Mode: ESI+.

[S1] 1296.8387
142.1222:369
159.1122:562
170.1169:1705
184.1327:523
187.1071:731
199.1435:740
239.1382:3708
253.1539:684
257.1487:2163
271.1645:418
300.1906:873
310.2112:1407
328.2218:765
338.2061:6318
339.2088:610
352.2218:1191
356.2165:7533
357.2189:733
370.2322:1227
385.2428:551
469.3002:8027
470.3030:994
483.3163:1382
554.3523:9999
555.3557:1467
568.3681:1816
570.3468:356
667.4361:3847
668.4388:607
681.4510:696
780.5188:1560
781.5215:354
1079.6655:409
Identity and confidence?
Low-mass fragments fit 170.1169 C9H16NO2+, 159.1122 C7H15N2O2+. Formula: undetermined. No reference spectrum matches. Retention 467 s.

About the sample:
Organism or sample type: Alternaria
MS platform: Q Exactive
Sample: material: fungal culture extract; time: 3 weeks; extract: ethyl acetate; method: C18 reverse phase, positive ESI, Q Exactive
Data set: Chemical and Genetic Fungal Diversity
Accession: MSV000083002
